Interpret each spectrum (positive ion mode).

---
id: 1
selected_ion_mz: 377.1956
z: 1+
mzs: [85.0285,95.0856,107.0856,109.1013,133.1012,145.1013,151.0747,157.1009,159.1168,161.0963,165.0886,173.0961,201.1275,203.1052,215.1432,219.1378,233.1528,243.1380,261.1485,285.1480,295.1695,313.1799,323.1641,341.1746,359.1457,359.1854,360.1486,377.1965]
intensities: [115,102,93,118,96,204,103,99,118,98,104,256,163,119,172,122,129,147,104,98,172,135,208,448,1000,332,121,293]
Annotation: Likely formula C21H28O6 ([M+H]+, ion C21H29O6+). Estimated probability 0.85. tR 3.4 min.
Possible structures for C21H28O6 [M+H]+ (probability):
  0.11 CC12OC=C3CCC4C(C(=O)OC(CO1)C32)C(O)C=C1CC(O)CCC14C
  0.06 CC12CCC(O)CC1=CCC1C(=O)OC3COC4(C)OC=C(CCC12)C34O
  0.83 other
Peaks:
  m/z 377.1965 C21H29O6+ precursor
  m/z 359.1854 C21H27O5+ loss of H2O
  m/z 341.1746 C21H25O4+ loss of 2 H2O
  m/z 323.1641 C21H23O3+ loss of 3 H2O
  m/z 313.1799 C20H25O3+ loss of CH2O2 + H2O
  m/z 295.1695 C20H23O2+ loss of CH6O4
  m/z 285.1480 C18H21O3+ loss of C3H8O3
  m/z 261.1485 C16H21O3+ loss of C5H8O3
  m/z 243.1380 C16H19O2+ loss of C5H10O4
  m/z 233.1528 C15H21O2+ loss of C6H8O4
  m/z 219.1378 C14H19O2+ loss of C7H10O4
  m/z 215.1432 C15H19O+ loss of C6H10O5
  m/z 201.1275 C14H17O+ loss of C7H12O5
  m/z 173.0961 C12H13O+
  m/z 161.0963 C11H13O+
  m/z 159.1168 C12H15+
  m/z 157.1009 C12H13+
  m/z 151.0747 C9H11O2+
  m/z 145.1013 C11H13+
  m/z 133.1012 C10H13+
  m/z 109.1013 C8H13+
  m/z 107.0856 C8H11+
  m/z 95.0856 C7H11+
  m/z 85.0285 C4H5O2+

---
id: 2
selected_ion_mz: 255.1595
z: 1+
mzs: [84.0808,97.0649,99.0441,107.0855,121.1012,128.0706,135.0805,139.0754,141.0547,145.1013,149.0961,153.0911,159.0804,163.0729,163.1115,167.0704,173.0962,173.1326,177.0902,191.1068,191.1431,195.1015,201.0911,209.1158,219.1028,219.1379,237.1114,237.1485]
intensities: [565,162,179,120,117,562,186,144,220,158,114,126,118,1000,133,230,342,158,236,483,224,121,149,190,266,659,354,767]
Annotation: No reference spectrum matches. No confident formula. Neutral losses: H2O to 237.1485, 2 H2O to 219.1379, CH2O2 + H2O to 191.1431. By mass alone: 163.1115 C11H15O+, 149.0961 C10H13O+, 141.0547 C7H9O3+, 135.0805 C9H11O+, 121.1012 C9H13+, 107.0855 C8H11+, 99.0441 C5H7O2+, 97.0649 C6H9O+, 84.0808 C5H10N+. Possible markers: 84.0808 (lysine or pipecolate immonium). tR 3.4 min.

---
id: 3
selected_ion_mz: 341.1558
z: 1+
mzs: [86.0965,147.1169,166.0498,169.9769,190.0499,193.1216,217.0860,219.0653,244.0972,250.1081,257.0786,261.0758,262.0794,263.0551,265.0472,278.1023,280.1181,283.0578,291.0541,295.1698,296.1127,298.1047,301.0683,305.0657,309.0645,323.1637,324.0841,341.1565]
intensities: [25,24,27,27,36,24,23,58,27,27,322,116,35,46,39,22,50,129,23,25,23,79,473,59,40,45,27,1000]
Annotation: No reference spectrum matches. No confident formula. By mass alone: 147.1169 C11H15+, 86.0965 C5H12N+. tR 3.5 min.

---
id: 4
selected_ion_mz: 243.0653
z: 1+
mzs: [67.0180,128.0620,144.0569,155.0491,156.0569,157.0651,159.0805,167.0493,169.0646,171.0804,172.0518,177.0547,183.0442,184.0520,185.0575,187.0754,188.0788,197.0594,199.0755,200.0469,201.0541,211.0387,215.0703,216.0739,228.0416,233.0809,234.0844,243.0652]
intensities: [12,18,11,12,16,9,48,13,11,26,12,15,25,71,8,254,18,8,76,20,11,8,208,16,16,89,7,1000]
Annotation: Likely formula C14H10O4 ([M+H]+, ion C14H11O4+). Estimated probability 0.89. tR 3.5 min.
Peaks:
  m/z 243.0652 C14H11O4+ precursor
  m/z 215.0703 C13H11O3+ loss of CO
  m/z 201.0541 C12H9O3+ loss of C2H2O
  m/z 199.0755 C13H11O2+ loss of CO2
  m/z 187.0754 C12H11O2+ loss of C2O2
  m/z 184.0520 C12H8O2+•
  m/z 183.0442 C12H7O2+ loss of C2H4O2
  m/z 177.0547 C10H9O3+ loss of C4H2O
  m/z 171.0804 C12H11O+ loss of C2O3
  m/z 169.0646 C12H9O+ loss of C2H2O3
  m/z 167.0493 C12H7O+ loss of C2H4O3
  m/z 159.0805 C11H11O+ loss of C3O3
  m/z 155.0491 C11H7O+ loss of C3H4O3
  m/z 67.0180 C4H3O+ loss of C10H8O3

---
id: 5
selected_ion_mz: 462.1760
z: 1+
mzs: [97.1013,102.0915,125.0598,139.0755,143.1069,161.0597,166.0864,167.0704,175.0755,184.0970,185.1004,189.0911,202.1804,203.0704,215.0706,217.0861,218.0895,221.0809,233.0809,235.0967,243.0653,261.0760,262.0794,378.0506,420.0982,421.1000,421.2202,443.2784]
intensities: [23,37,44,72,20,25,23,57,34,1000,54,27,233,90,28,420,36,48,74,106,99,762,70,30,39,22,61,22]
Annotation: Likely formula C23H27NO9 ([M+H]+, ion C23H28NO9+). Estimated probability 0.80. tR 3.5 min.
Peaks:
  m/z 261.0760 C14H13O5+
  m/z 243.0653 C14H11O4+
  m/z 235.0967 C13H15O4+
  m/z 233.0809 C13H13O4+
  m/z 221.0809 C12H13O4+
  m/z 217.0861 C13H13O3+
  m/z 203.0704 C12H11O3+
  m/z 184.0970 C9H14NO3+
  m/z 167.0704 C9H11O3+
  m/z 139.0755 C8H11O2+
  m/z 125.0598 C7H9O2+

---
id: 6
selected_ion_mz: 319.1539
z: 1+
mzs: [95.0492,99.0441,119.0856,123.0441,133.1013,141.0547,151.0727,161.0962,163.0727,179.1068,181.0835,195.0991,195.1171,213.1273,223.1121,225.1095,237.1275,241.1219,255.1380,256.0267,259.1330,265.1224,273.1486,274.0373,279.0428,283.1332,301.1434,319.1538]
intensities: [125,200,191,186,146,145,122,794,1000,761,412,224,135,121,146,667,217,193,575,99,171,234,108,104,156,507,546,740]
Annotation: The ion is C18H23O5+. Estimated probability 1.00. tR 3.3 min.
Peaks:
  m/z 319.1538 C18H23O5+ precursor
  m/z 301.1434 C18H21O4+ loss of H2O
  m/z 283.1332 C18H19O3+ loss of 2 H2O
  m/z 273.1486 C17H21O3+ loss of CH2O2
  m/z 265.1224 C18H17O2+ loss of 3 H2O
  m/z 259.1330 C16H19O3+ loss of C2H4O2
  m/z 255.1380 C17H19O2+ loss of CH2O2 + H2O
  m/z 241.1219 C16H17O2+ loss of C2H6O3
  m/z 237.1275 C17H17O+ loss of CH6O4
  m/z 223.1121 C16H15O+ loss of C2H8O4
  m/z 213.1273 C15H17O+ loss of C3H6O4
  m/z 195.1171 C15H15+ loss of C3H8O5
  m/z 179.1068 C11H15O2+ loss of C7H8O3
  m/z 161.0962 C11H13O+ loss of C7H10O4
  m/z 141.0547 C7H9O3+ loss of C11H14O2
  m/z 133.1013 C10H13+ loss of C8H10O5
  m/z 123.0441 C7H7O2+ loss of C11H16O3
  m/z 119.0856 C9H11+
  m/z 99.0441 C5H7O2+
  m/z 95.0492 C6H7O+

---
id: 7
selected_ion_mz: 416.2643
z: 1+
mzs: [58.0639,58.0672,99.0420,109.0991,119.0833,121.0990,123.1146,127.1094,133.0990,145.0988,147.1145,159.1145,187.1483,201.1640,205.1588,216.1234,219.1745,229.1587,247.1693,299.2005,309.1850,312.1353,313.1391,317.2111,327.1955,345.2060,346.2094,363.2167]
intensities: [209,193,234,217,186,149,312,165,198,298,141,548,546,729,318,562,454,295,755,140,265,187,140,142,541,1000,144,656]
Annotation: Ion formula probably C21H38NO7+. This scan alone may not settle the call. tR 3.4 min.

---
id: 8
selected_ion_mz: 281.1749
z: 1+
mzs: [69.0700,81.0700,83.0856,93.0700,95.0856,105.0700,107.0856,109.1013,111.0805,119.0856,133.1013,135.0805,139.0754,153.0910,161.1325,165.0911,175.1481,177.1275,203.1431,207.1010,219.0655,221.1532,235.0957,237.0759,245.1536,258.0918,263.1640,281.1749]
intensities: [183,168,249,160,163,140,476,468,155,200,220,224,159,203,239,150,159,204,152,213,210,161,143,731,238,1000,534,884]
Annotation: The ion is C16H25O4+. Estimated probability 1.00. tR 3.4 min.
Peaks:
  m/z 281.1749 C16H25O4+ precursor
  m/z 263.1640 C16H23O3+ loss of H2O
  m/z 245.1536 C16H21O2+ loss of 2 H2O
  m/z 221.1532 C14H21O2+ loss of C2H4O2
  m/z 207.1010 C12H15O3+ loss of C4H10O
  m/z 203.1431 C14H19O+ loss of C2H6O3
  m/z 177.1275 C12H17O+ loss of C4H8O3
  m/z 175.1481 C13H19+ loss of C3H6O4
  m/z 165.0911 C10H13O2+ loss of C6H12O2
  m/z 161.1325 C12H17+ loss of C4H8O4
  m/z 153.0910 C9H13O2+ loss of C7H12O2
  m/z 139.0754 C8H11O2+ loss of C8H14O2
  m/z 135.0805 C9H11O+ loss of C7H14O3
  m/z 133.1013 C10H13+ loss of C6H12O4
  m/z 119.0856 C9H11+ loss of C7H14O4
  m/z 111.0805 C7H11O+ loss of C9H14O3
  m/z 109.1013 C8H13+ loss of C8H12O4
  m/z 107.0856 C8H11+ loss of C8H14O4
  m/z 105.0700 C8H9+ loss of C8H16O4
  m/z 95.0856 C7H11+ loss of C9H14O4
  m/z 93.0700 C7H9+ loss of C9H16O4
  m/z 83.0856 C6H11+ loss of C10H14O4
  m/z 81.0700 C6H9+
  m/z 69.0700 C5H9+

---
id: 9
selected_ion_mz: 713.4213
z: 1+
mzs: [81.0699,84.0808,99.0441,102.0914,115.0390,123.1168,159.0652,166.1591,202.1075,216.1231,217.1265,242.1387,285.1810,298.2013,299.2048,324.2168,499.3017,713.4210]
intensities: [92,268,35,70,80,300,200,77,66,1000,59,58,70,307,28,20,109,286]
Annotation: Ion formula probably C36H61N2O12+. Estimated probability 0.67. tR 3.4 min.
Peaks:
  m/z 713.4210 C36H61N2O12+ precursor
  m/z 499.3017 C25H43N2O8+
  m/z 298.2013 C16H28NO4+
  m/z 285.1810 C14H25N2O4+
  m/z 242.1387 C12H20NO4+
  m/z 216.1231 C10H18NO4+
  m/z 202.1075 C9H16NO4+
  m/z 166.1591 C11H20N+
  m/z 159.0652 C7H11O4+
  m/z 123.1168 C9H15+
  m/z 115.0390 C5H7O3+
  m/z 102.0914 C5H12NO+
  m/z 84.0808 C5H10N+
  m/z 81.0699 C6H9+

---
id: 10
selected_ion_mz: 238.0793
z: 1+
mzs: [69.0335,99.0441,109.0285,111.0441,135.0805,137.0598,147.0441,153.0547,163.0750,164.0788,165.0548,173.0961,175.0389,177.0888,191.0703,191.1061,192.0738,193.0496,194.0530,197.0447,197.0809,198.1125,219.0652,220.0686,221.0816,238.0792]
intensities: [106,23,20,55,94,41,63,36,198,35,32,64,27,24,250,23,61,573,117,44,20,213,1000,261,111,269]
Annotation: Tentatively Radicinin, CC=Cc1cc2c(c(=O)o1)C(=O)C(O)C(C)O2 (C12H12O5, [M+H]+). What was isolated is the M+1 isotope of that ion. Estimated probability 0.59. tR 3.4 min.

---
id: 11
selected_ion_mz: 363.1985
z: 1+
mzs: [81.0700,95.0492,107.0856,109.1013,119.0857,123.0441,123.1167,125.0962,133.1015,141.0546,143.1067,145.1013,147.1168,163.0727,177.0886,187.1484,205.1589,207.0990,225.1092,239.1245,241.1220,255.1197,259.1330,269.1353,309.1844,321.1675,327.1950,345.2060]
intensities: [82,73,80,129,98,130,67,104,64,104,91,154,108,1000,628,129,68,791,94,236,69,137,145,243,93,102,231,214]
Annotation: Likely formula C13H26N6O6 ([M+H]+, ion C13H27N6O6+). Likely class: Organonitrogen compounds. Estimated probability 0.88. tR 3.4 min.
Possible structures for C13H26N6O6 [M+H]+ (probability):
  0.20 COCN(COC)c1nc(N(CO)CO)nc(N(COC)COC)n1
  0.19 COCN(CO)c1nc(N(CO)COC)nc(N(COC)COC)n1
  0.61 other
Peaks:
  m/z 269.1353 C10H17N6O3+ loss of C3H10O3
  m/z 239.1245 C8H19N2O6+ loss of C5H8N4
  m/z 225.1092 C7H17N2O6+ loss of C6H10N4
  m/z 177.0886 C7H9N6+ loss of C6H18O6
  m/z 163.0727 C6H7N6+
  m/z 143.1067 C8H15O2+
  m/z 141.0546 C7H9O3+
  m/z 125.0962 C8H13O+
  m/z 123.1167 C9H15+
  m/z 123.0441 C7H7O2+
  m/z 119.0857 C9H11+
  m/z 109.1013 C8H13+
  m/z 107.0856 C8H11+
  m/z 95.0492 C6H7O+
  m/z 81.0700 C6H9+

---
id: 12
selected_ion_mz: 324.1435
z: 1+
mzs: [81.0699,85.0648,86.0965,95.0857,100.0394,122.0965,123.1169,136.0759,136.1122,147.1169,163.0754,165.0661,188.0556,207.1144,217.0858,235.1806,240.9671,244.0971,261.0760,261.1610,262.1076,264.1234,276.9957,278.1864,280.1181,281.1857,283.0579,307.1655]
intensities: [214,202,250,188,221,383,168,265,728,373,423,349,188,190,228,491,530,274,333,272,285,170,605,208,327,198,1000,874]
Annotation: Ion formula probably C16H22NO6+. This scan alone may not settle the call. Estimated probability 0.85. tR 3.5 min.
Peaks:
  m/z 280.1181 C14H18NO5+ loss of C2H4O
  m/z 264.1234 C14H18NO4+ loss of C2H4O2
  m/z 262.1076 C14H16NO4+ loss of C2H6O2
  m/z 261.0760 C14H13O5+ loss of C2H9NO
  m/z 244.0971 C14H14NO3+ loss of C2H8O3
  m/z 217.0858 C13H13O3+ loss of C3H9NO3
  m/z 188.0556 C7H10NO5+ loss of C9H12O
  m/z 163.0754 C10H11O2+ loss of C6H11NO4
  m/z 147.1169 C11H15+ loss of C5H7NO6
  m/z 123.1169 C9H15+
  m/z 95.0857 C7H11+
  m/z 85.0648 C5H9O+
  m/z 81.0699 C6H9+

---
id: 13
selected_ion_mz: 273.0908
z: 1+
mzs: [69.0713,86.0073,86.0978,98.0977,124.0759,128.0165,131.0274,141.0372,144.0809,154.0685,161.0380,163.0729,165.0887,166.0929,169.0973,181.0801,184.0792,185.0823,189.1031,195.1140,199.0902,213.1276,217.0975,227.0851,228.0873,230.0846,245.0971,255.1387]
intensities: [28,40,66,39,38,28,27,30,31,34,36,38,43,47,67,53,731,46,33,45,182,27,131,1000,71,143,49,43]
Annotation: Likely formula C11H16N2O4S ([M+H]+, ion C11H17N2O4S+). Likely class: Carboxylic acids and derivatives. Estimated probability 0.74. tR 3.3 min.
Peaks:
  m/z 230.0846 C10H16NO3S+ loss of HNCO
  m/z 227.0851 C10H15N2O2S+ loss of CH2O2
  m/z 199.0902 C9H15N2OS+ loss of C2H2O3
  m/z 184.0792 C9H14NOS+ loss of C2H3NO3
  m/z 181.0801 C9H13N2S+ loss of C2H4O4
  m/z 169.0973 C8H13N2O2+ loss of C3H4O2S

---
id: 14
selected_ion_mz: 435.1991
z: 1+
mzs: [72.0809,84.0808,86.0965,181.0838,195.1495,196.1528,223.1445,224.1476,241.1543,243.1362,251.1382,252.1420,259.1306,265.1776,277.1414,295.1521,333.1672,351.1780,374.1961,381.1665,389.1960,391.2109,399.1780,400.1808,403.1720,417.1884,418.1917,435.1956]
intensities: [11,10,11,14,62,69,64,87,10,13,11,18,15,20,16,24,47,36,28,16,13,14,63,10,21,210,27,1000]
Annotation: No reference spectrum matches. No confident formula. Neutral losses: H2O to 417.1884, CH4O to 403.1720, 2 H2O to 399.1780. By mass alone: 86.0965 C5H12N+, 72.0809 C4H10N+. tR 3.4 min.

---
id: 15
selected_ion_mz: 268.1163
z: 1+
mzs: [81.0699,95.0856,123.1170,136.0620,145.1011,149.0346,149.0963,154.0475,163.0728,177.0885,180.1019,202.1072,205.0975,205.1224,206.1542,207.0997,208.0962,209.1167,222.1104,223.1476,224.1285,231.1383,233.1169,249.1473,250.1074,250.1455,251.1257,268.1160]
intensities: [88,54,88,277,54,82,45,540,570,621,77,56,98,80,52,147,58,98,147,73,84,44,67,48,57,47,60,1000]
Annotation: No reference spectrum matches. Ranked ion formulas (unconfirmed): C11H19NNaO5+ 0.11. Neutral losses: CH2O2 to 222.1104. By mass alone: 149.0963 C10H13O+, 136.0620 C5H6N5+, 123.1170 C9H15+, 95.0856 C7H11+, 81.0699 C6H9+. Possible markers: 136.0620 (protonated adenine). tR 3.4 min.

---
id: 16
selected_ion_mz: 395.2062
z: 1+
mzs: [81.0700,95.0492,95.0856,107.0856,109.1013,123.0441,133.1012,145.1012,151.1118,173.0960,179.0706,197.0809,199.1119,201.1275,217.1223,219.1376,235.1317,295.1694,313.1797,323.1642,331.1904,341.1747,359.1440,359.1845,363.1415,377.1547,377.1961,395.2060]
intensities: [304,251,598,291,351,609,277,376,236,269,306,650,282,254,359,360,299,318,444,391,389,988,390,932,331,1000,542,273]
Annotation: Likely formula C21H30O7 ([M+H]+, ion C21H31O7+). Estimated probability 0.76. tR 3.5 min.
Peaks:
  m/z 395.2060 C21H31O7+ precursor
  m/z 377.1961 C21H29O6+ loss of H2O
  m/z 359.1845 C21H27O5+ loss of 2 H2O
  m/z 341.1747 C21H25O4+ loss of 3 H2O
  m/z 331.1904 C20H27O4+ loss of CH2O2 + H2O
  m/z 323.1642 C21H23O3+ loss of H8O4
  m/z 313.1797 C20H25O3+ loss of CH6O4
  m/z 295.1694 C20H23O2+ loss of CH8O5
  m/z 219.1376 C14H19O2+ loss of C7H12O5
  m/z 217.1223 C14H17O2+ loss of C7H14O5
  m/z 201.1275 C14H17O+ loss of C7H14O6
  m/z 199.1119 C14H15O+ loss of C7H16O6
  m/z 197.0809 C10H13O4+ loss of C11H18O3
  m/z 179.0706 C10H11O3+
  m/z 173.0960 C12H13O+
  m/z 151.1118 C10H15O+
  m/z 145.1012 C11H13+
  m/z 133.1012 C10H13+
  m/z 123.0441 C7H7O2+
  m/z 109.1013 C8H13+
  m/z 107.0856 C8H11+
  m/z 95.0856 C7H11+
  m/z 95.0492 C6H7O+
  m/z 81.0700 C6H9+

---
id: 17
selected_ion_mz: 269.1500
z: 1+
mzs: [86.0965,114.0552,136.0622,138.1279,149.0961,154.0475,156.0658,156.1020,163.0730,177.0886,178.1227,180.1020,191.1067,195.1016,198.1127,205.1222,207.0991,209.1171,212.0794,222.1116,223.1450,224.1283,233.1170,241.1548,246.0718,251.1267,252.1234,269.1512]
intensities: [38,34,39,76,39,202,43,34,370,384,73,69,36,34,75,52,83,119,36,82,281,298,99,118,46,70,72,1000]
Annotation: Ion formula probably C13H21N2O4+. This scan alone may not settle the call. tR 3.4 min.

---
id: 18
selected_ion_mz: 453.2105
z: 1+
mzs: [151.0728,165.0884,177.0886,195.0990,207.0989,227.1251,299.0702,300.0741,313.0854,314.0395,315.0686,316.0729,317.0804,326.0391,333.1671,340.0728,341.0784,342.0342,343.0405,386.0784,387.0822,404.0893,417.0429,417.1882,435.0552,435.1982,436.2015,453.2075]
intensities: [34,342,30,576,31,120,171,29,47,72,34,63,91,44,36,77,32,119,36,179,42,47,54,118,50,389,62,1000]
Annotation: Likely formula C21H34O9 ([M+Na]+, ion C21H34NaO9+). This scan alone may not settle the call. Estimated probability 0.82. tR 3.5 min.
Peaks:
  m/z 453.2075 C21H34NaO9+ precursor
  m/z 435.1982 C21H32NaO8+ loss of H2O
  m/z 333.1671 C17H26NaO5+ loss of C4H8O4
  m/z 315.0686 C11H16NaO9+ loss of C10H18
  m/z 227.1251 C10H20NaO4+
  m/z 207.0989 C10H16NaO3+
  m/z 195.0990 C9H16NaO3+
  m/z 177.0886 C9H14NaO2+
  m/z 165.0884 C8H14NaO2+
  m/z 151.0728 C7H12NaO2+

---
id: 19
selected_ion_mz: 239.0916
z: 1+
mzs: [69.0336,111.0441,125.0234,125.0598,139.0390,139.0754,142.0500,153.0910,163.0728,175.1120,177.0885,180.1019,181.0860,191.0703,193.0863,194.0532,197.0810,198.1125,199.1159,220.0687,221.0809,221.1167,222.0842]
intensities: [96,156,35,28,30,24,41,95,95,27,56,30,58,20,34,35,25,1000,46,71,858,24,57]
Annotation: Likely formula C12H14O5 ([M+H]+, ion C12H15O5+). Estimated probability 0.98. tR 3.4 min.
Possible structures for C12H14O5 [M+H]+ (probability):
  0.20 Radicinol, CC=Cc1cc2c(c(=O)o1)C(O)C(O)C(C)O2
  0.13 CC=Cc1cc2c(c(=O)o1)C(O)C(C(C)O)O2
  0.67 other
Peaks:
  m/z 221.0809 C12H13O4+ loss of H2O
  m/z 181.0860 C10H13O3+ loss of C2H2O2
  m/z 153.0910 C9H13O2+ loss of C3H2O3
  m/z 111.0441 C6H7O2+ loss of C6H8O3
  m/z 69.0336 C4H5O+ loss of C8H10O4

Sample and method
Organism: Alternaria
MS platform: Q Exactive
Method: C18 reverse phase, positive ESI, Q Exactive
Extract: ethyl acetate
Material: fungal culture extract
Time: 3 weeks
Dataset: Chemical and Genetic Fungal Diversity
Tags: LCMS, ALTERNARIA
